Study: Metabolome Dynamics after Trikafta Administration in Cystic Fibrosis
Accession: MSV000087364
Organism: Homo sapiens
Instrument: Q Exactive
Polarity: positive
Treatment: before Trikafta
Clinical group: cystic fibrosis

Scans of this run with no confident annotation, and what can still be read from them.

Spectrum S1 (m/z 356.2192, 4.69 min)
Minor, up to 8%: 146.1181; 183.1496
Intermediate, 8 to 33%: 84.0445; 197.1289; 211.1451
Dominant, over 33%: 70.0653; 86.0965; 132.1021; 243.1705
C17H30N3O5+; most likely C17H29N3O5 as [M+H]+. No structure assigned. (p = 0.79).
Peak formulas, by exact mass: 243.1705 C12H23N2O3+; 211.1451 C11H19N2O2+; 197.1289 C10H17N2O2+; 183.1496 C10H19N2O+; 146.1181 C7H16NO2+; 132.1021 C6H14NO2+; 86.0965 C5H12N+; 84.0445 C4H6NO+; 70.0653 C4H8N+

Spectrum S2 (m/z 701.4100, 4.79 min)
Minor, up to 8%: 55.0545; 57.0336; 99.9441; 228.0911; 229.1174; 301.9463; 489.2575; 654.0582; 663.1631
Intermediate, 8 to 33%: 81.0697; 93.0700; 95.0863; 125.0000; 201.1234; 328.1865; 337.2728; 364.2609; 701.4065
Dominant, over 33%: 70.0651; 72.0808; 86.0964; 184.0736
Low-mass fragments fit 95.0863 C7H11+, 93.0700 C7H9+, 86.0964 C5H12N+, 81.0697 C6H9+, 72.0808 C4H10N+, 70.0651 C4H8N+, 57.0336 C3H5O+, 55.0545 C4H7+. Often a marker: 70.0651 (proline immonium); isomers are possible.

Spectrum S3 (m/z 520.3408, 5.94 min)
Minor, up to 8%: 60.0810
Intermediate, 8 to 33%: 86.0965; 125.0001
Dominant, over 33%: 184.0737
C26H51NO7P+; most likely C26H51NO7P as [M]+. No structure assigned. (p = 0.82).
Peak formulas, by exact mass: 184.0737 C5H15NO4P+; 125.0001 C2H6O4P+; 86.0965 C5H12N+; 60.0810 C3H10N+

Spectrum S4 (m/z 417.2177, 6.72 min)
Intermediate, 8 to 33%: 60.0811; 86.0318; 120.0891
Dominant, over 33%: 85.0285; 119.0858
Tentative formulas, best first: C26H29N2O3+ (84% of fragment height). The first would be C26H28N2O3 as [M+H]+. If C26H29N2O3+: peaks explained: 119.0858 C9H11+, 85.0285 C4H5O2+, 60.0811 C3H10N+.

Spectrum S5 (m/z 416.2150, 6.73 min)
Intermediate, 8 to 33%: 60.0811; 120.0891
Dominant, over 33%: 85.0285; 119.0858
Low-mass fragments fit 119.0858 C9H11+, 85.0285 C4H5O2+, 60.0811 C3H10N+. Often a marker: 85.0285 (the acylcarnitine marker); isomers are possible.

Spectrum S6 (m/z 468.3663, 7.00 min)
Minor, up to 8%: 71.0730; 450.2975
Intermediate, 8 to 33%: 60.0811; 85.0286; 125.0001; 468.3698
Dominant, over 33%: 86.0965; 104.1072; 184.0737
Low-mass fragments fit 104.1072 C5H14NO+, 86.0965 C5H12N+, 85.0286 C4H5O2+, 60.0811 C3H10N+. Often a marker: 104.1072 (choline), 85.0286 (the acylcarnitine marker); isomers are possible.

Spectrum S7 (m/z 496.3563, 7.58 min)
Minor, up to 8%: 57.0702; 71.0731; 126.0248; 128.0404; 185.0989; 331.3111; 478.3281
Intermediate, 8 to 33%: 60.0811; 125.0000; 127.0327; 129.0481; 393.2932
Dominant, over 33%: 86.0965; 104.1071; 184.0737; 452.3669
Tentative composition C28H51NO4P+. (p = 0.54).
Peak formulas, by exact mass: 184.0737 C5H15NO4P+; 125.0000 C2H6O4P+; 104.1071 C5H14NO+; 86.0965 C5H12N+; 60.0811 C3H10N+; 57.0702 C4H9+

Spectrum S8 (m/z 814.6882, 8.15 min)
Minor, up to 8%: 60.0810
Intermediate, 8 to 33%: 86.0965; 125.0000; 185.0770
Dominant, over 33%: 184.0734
[M+H]+ of SM 42:2;O2, C47H93N2O6P. What was isolated is the M+1 isotope of that ion. (p = 0.93)

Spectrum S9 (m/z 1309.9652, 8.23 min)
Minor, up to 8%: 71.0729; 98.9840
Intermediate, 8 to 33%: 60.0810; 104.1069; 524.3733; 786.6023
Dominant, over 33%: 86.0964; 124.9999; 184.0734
Low-mass fragments fit 104.1069 C5H14NO+, 86.0964 C5H12N+, 60.0810 C3H10N+. Often a marker: 104.1069 (choline); isomers are possible.

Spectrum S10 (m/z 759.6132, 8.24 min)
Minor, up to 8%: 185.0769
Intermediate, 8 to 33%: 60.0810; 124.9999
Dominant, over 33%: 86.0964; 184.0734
Tentative composition C43H85NO7P+.

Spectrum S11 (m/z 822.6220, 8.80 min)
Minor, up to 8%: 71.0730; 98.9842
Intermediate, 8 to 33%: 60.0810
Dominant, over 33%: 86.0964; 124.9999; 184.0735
Low-mass fragments fit 86.0964 C5H12N+, 60.0810 C3H10N+.

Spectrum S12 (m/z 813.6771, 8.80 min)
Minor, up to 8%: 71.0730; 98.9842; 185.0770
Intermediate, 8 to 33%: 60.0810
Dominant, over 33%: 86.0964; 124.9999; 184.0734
Low-mass fragments fit 86.0964 C5H12N+, 60.0810 C3H10N+.

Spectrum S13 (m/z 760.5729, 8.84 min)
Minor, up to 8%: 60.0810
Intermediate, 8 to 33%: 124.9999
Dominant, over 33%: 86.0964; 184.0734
Low-mass fragments fit 86.0964 C5H12N+, 60.0810 C3H10N+.

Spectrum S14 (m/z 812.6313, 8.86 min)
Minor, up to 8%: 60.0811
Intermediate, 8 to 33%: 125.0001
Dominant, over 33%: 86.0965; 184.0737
Low-mass fragments fit 86.0965 C5H12N+, 60.0811 C3H10N+.

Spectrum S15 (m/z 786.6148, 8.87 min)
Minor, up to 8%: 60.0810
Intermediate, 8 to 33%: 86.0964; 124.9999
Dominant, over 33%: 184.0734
Low-mass fragments fit 86.0964 C5H12N+, 60.0810 C3H10N+.
